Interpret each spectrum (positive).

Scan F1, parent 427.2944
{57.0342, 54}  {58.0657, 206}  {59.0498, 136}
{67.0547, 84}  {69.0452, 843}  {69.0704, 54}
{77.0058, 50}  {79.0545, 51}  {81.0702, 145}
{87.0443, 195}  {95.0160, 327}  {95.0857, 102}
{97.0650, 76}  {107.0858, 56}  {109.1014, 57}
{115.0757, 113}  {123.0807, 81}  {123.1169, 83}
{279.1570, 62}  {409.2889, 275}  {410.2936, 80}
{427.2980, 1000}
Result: By mass alone: 123.1169 C9H15+, 123.0807 C8H11O+, 115.0757 C6H11O2+, 109.1014 C8H13+, 107.0858 C8H11+, 95.0857 C7H11+, 87.0443 C4H7O2+, 81.0702 C6H9+, 79.0545 C6H7+, 69.0704 C5H9+, 69.0452 C3H5N2+, 67.0547 C5H7+, 59.0498 C3H7O+, 58.0657 C3H8N+, 57.0342 C3H5O+. Eluted at 4.1 min.

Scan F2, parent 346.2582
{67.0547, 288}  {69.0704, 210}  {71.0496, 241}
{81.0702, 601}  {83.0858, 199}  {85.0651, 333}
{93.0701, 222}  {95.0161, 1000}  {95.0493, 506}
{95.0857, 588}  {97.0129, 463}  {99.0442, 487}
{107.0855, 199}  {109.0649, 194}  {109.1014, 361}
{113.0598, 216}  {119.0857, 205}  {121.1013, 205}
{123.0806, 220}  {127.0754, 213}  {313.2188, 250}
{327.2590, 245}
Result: Ion formula probably C18H36NO5+. Another ion of the same compound would help confirm this. Eluted at 4.1 min.
Peaks: m/z 67.0547 C5H7+ | m/z 69.0704 C5H9+ | m/z 71.0496 C4H7O+ | m/z 81.0702 C6H9+ | m/z 83.0858 C6H11+ | m/z 85.0651 C5H9O+ | m/z 93.0701 C7H9+ | m/z 95.0493 C6H7O+ | m/z 95.0857 C7H11+ | m/z 97.0129 CH5O5+ | m/z 99.0442 C5H7O2+ | m/z 107.0855 C8H11+ | m/z 109.0649 C7H9O+ | m/z 109.1014 C8H13+ | m/z 113.0598 C6H9O2+ | m/z 119.0857 C9H11+ | m/z 121.1013 C9H13+ | m/z 123.0806 C8H11O+ | m/z 127.0754 C7H11O2+

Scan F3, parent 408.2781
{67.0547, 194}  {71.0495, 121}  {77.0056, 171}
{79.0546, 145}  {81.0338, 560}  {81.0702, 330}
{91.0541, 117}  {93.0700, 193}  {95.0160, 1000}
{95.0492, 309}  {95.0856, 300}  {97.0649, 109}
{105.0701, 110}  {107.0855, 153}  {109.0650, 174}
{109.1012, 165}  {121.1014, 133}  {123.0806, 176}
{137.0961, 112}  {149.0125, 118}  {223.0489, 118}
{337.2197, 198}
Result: Ranked ion formulas (unconfirmed): C20H42NO5S+ (score 0.54, explains 96%). Under C20H42NO5S+: peaks explained: 337.2197 C20H33O2S+, 137.0961 C9H13O+, 123.0806 C8H11O+, 121.1014 C9H13+, 109.1012 C8H13+, 109.0650 C7H9O+, 107.0855 C8H11+, 105.0701 C8H9+, 97.0649 C6H9O+, 95.0856 C7H11+, 95.0492 C6H7O+, 95.0160 C2H7O2S+, 93.0700 C7H9+, 91.0541 C7H7+, 81.0702 C6H9+, 81.0338 C5H5O+, 79.0546 C6H7+, 77.0056 C2H5OS+, 71.0495 C4H7O+, 67.0547 C5H7+. Eluted at 4.1 min.

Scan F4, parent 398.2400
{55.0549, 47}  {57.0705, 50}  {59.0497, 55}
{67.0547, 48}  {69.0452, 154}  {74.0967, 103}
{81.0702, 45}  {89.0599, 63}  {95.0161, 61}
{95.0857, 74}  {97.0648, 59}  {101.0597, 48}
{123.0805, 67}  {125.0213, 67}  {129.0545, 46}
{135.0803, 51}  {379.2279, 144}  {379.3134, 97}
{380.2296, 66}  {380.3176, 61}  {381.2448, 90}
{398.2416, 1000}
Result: By mass alone: 95.0857 C7H11+, 89.0599 C4H9O2+, 81.0702 C6H9+, 74.0967 C4H12N+, 69.0452 C3H5N2+, 67.0547 C5H7+, 59.0497 C3H7O+, 57.0705 C4H9+, 55.0549 C4H7+. Eluted at 4.2 min.

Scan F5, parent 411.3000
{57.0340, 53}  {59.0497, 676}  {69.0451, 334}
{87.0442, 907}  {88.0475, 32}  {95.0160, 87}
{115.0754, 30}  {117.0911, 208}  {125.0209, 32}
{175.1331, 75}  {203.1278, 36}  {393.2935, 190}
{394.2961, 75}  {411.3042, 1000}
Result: By mass alone: 87.0442 C4H7O2+, 69.0451 C3H5N2+, 59.0497 C3H7O+, 57.0340 C3H5O+. Eluted at 4.2 min.

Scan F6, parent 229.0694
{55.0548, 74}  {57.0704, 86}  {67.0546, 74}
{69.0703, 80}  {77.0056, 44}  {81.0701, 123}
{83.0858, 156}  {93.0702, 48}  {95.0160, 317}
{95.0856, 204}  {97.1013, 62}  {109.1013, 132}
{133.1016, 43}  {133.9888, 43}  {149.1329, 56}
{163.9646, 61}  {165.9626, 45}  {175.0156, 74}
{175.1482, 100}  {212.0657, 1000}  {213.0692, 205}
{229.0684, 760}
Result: Ion formula probably C14H13OS+. This spectrum alone may not be enough to confirm it. Eluted at 4.2 min.
Structure candidates for C14H12OS [M+H]+, most likely first: 2,8-dimethyldibenzothiophene 5-oxide, Cc1ccc2c(c1)-c1cc(C)ccc1S2=O 9% | 2-methyl-9H-thioxanthene 10-oxide, Cc1ccc2c(c1)Cc1ccccc1S2=O 3% | something else 88%
Peaks: m/z 55.0548 C4H7+ | m/z 67.0546 C5H7+ | m/z 77.0056 C2H5OS+ | m/z 81.0701 C6H9+ | m/z 93.0702 C7H9+ | m/z 212.0657 C14H12S+• | m/z 229.0684 C14H13OS+ precursor

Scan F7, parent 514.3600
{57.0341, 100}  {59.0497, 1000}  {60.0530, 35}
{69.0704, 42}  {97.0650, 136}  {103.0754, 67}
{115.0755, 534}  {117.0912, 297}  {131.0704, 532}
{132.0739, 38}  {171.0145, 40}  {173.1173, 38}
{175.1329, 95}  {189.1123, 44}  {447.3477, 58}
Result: C24H52NO10+; most likely C24H48O10 as [M+NH4]+. No structure assigned. Eluted at 4.2 min.
Structure candidates for C24H48O10 [M+NH4]+, most likely first: CC(O)COC(C)COC(C)COC(C)C(=O)OC(C)COC(C)COC(C)COC(C)CO 6% | CC(O)COC(C)COC(C)COC(C)COC(C)COC(C)COC(C)COC(C)C(=O)O (in silico) 5% | CC(O)COC(C)COC(C)COC(C)COC(C)COC(C)COC(C)COCCC(=O)O 4% | something else 85%
Peaks: m/z 57.0341 C3H5O+ | m/z 59.0497 C3H7O+ | m/z 69.0704 C5H9+ | m/z 97.0650 C6H9O+ | m/z 103.0754 C5H11O2+ | m/z 115.0755 C6H11O2+ | m/z 117.0912 C6H13O2+ | m/z 131.0704 C6H11O3+ | m/z 171.0145 C3H7O8+ | m/z 175.1329 C9H19O3+ | m/z 189.1123 C9H17O4+

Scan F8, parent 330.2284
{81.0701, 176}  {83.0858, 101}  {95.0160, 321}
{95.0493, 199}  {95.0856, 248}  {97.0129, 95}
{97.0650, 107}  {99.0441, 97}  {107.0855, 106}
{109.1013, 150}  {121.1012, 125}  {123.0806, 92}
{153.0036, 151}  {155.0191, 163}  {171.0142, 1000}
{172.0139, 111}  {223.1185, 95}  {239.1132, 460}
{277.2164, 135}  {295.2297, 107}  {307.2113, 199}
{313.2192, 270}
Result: Ion formula probably C17H32NO5+. Much of the strong signal is not assigned to this ion. Eluted at 4.2 min.

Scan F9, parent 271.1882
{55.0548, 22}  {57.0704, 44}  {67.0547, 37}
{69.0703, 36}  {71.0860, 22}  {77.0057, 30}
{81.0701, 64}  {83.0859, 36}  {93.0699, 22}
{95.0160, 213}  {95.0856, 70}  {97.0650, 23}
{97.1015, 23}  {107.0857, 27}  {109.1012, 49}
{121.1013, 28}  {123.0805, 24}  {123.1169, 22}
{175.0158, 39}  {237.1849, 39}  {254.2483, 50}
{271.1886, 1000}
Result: C13H28NaO4+; most likely C13H28O4 as [M+Na]+. No structure assigned. Likely class: Organooxygen compounds. Another ion of the same compound would help confirm this. Eluted at 4.2 min.
Peaks: m/z 55.0548 C4H7+ | m/z 57.0704 C4H9+ | m/z 67.0547 C5H7+ | m/z 69.0703 C5H9+ | m/z 71.0860 C5H11+ | m/z 81.0701 C6H9+ | m/z 83.0859 C6H11+ | m/z 93.0699 C7H9+ | m/z 95.0856 C7H11+ | m/z 97.0650 C6H9O+ | m/z 97.1015 C7H13+ | m/z 107.0857 C8H11+ | m/z 109.1012 C8H13+ | m/z 121.1013 C9H13+ | m/z 123.0805 C8H11O+ | m/z 123.1169 C9H15+ | m/z 271.1886 C13H28NaO4+ precursor

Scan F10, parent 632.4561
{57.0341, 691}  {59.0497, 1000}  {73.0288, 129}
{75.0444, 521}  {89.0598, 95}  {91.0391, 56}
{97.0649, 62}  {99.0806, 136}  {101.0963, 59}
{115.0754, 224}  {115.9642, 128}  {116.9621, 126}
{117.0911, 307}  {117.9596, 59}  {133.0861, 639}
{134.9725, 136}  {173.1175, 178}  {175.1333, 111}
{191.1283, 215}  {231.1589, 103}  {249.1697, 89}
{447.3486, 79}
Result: Tentatively CC(O)COC(C)COC(C)COC(COCC(C)OCC(C)OC(C)CO)COCC(C)OCC(C)OC(C)CO or a related isomer (C30H62O12, [M+NH4]+). Eluted at 4.2 min.
Peaks: m/z 57.0341 C3H5O+ | m/z 59.0497 C3H7O+ | m/z 73.0288 C3H5O2+ | m/z 75.0444 C3H7O2+ | m/z 89.0598 C4H9O2+ | m/z 91.0391 C3H7O3+ | m/z 97.0649 C6H9O+ | m/z 99.0806 C6H11O+ | m/z 101.0963 C6H13O+ | m/z 115.0754 C6H11O2+ | m/z 117.0911 C6H13O2+ | m/z 133.0861 C6H13O3+ | m/z 173.1175 C9H17O3+ | m/z 175.1333 C9H19O3+ | m/z 191.1283 C9H19O4+ | m/z 231.1589 C12H23O4+ | m/z 249.1697 C12H25O5+

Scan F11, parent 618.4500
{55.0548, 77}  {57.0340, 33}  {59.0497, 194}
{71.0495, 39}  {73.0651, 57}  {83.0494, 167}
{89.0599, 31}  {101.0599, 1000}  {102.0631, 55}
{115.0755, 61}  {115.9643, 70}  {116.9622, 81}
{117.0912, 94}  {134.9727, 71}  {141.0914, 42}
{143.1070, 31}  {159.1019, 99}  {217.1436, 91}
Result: By mass alone: 83.0494 C5H7O+, 73.0651 C4H9O+, 59.0497 C3H7O+, 55.0548 C4H7+. Eluted at 4.2 min.

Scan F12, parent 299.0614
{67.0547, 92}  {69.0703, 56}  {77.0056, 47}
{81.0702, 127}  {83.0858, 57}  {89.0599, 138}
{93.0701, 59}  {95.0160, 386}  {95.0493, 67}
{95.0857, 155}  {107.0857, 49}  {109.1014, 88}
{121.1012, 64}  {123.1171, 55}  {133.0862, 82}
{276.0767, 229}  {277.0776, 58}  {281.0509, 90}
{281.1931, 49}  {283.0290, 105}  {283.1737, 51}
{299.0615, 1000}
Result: Mass differences fit H2O to 281.0509. By mass alone: 95.0857 C7H11+, 93.0701 C7H9+, 89.0599 C4H9O2+, 83.0858 C6H11+, 81.0702 C6H9+, 69.0703 C5H9+, 67.0547 C5H7+. Eluted at 4.2 min.

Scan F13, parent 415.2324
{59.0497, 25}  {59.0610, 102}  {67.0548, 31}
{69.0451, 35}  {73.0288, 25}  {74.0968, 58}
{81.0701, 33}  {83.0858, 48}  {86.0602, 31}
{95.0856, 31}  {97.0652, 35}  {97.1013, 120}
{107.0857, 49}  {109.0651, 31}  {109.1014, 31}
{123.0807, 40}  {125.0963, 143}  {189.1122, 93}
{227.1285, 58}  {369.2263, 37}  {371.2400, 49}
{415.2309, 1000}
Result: Ion formula probably C21H35O8+. Eluted at 4.2 min.
Peaks: m/z 59.0497 C3H7O+ | m/z 67.0548 C5H7+ | m/z 73.0288 C3H5O2+ | m/z 81.0701 C6H9+ | m/z 83.0858 C6H11+ | m/z 95.0856 C7H11+ | m/z 97.0652 C6H9O+ | m/z 97.1013 C7H13+ | m/z 107.0857 C8H11+ | m/z 109.0651 C7H9O+ | m/z 109.1014 C8H13+ | m/z 123.0807 C8H11O+ | m/z 125.0963 C8H13O+ | m/z 189.1122 C9H17O4+ | m/z 227.1285 C12H19O4+ | m/z 369.2263 C20H33O6+ | m/z 415.2309 C21H35O8+ precursor

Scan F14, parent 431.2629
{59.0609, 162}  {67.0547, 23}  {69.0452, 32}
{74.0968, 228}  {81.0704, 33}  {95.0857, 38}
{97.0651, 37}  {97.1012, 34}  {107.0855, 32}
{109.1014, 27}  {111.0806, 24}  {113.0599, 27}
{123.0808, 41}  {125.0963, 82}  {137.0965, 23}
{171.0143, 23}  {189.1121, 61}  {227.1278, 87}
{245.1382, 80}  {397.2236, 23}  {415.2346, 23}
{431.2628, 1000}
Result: By mass alone: 137.0965 C9H13O+, 123.0808 C8H11O+, 109.1014 C8H13+, 107.0855 C8H11+, 97.1012 C7H13+, 97.0651 C6H9O+, 95.0857 C7H11+, 81.0704 C6H9+, 74.0968 C4H12N+, 69.0452 C3H5N2+, 67.0547 C5H7+, 59.0609 C2H7N2+. Eluted at 4.2 min.

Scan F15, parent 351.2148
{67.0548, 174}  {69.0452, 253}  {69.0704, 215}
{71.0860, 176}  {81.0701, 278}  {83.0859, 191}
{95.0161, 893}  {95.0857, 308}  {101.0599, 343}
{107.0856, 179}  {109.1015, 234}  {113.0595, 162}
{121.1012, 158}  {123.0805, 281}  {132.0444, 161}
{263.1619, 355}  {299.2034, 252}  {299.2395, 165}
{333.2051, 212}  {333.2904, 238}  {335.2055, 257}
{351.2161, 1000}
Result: Mass differences fit H2O to 333.2051. By mass alone: 121.1012 C9H13+, 109.1015 C8H13+, 107.0856 C8H11+, 95.0857 C7H11+, 83.0859 C6H11+, 81.0701 C6H9+, 71.0860 C5H11+, 69.0704 C5H9+, 69.0452 C3H5N2+, 67.0548 C5H7+. Eluted at 4.3 min.

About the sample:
Instrument: Q Exactive
Preparation in this study: Thermo Vanquish UHPLC coupled to Q Exactive, data-dependent acquisition, positive ionisation mode.
Method: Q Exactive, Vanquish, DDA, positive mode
Title: cyclic peptide 94NPD2 - positive mode
